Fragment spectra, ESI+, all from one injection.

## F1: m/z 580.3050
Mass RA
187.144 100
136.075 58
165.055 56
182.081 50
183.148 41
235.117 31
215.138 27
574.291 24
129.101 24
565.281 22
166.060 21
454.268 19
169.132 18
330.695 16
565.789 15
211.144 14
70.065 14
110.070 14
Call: Small ions: 70.065 C4H8N+. Formula candidates: C29H46N3O7S+ (81% of fragment height). tR 223 s.

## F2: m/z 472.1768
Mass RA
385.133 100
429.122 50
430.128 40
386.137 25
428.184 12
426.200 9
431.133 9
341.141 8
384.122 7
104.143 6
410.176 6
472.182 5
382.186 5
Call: Best ion formula, uncertain: C23H31NNaO6S+. This ion alone may not settle the call. tR 353 s.
Peak formulas, by exact mass: 341.141 = C17H25O5S+; 384.122 = C19H23NNaO4S+; 385.133 = C21H23NO4S+•; 410.176 = C22H29NNaO3S+; 428.184 = C22H31NNaO4S+; 429.122 = C20H24NNaO6S+•; 430.128 = C20H25NNaO6S+

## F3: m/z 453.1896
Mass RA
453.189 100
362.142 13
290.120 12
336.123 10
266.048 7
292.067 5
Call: Best ion formula, uncertain: C24H30NaO7+. This ion alone may not settle the call. tR 360 s.

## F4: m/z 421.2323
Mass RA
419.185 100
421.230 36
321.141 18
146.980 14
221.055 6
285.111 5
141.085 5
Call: Best ion formula, uncertain: C18H39NaO7P+. The call may need more than this one scan. Some main peaks are unassigned, so the spectrum may be mixed. tR 437 s.

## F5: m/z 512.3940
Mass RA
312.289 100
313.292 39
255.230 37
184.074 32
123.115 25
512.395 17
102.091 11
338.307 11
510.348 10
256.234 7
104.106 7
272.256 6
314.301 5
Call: Small ions: 104.106 C5H14NO+, 102.091 C5H12NO+. tR 438 s.

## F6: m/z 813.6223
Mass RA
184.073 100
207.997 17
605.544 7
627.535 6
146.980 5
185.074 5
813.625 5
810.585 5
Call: Likely the lipid PC 38:3 (C46H86NO8P, [M+H]+). The selected precursor is its M+1 isotope peak. tR 598 s.

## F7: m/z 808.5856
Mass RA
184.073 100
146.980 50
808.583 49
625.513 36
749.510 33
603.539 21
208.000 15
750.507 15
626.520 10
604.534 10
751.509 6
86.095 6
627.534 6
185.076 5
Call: Best ion formula, uncertain: C44H84NNaO8P+. This ion alone may not settle the call. tR 617 s.
Peak formulas, by exact mass: 86.095 = C5H12N+; 749.510 = C41H75NaO8P+; 808.583 = C44H84NNaO8P+ (precursor)

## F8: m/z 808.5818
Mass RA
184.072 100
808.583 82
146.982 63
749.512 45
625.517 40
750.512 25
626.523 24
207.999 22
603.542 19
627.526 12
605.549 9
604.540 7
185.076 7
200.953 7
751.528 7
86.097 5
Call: Best ion formula, uncertain: C44H84NNaO8P+. Likely class: Glycerophospholipids. tR 787 s.
Peak formulas, by exact mass: 86.097 = C5H12N+; 146.982 = C2H5NaO4P+; 750.512 = C41H76NaO8P+•; 808.583 = C44H84NNaO8P+ (precursor)

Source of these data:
Source given for the study: food metagenome
Acquired on: maXis
Preparation in this study: Ethanol extraction (FoodOmics protocol); C18 reversed-phase UHPLC; Bruker maXis Impact qTOF, positive polarity, MS and MS/MS.
Material: turkey
Extract: ethanol
Method: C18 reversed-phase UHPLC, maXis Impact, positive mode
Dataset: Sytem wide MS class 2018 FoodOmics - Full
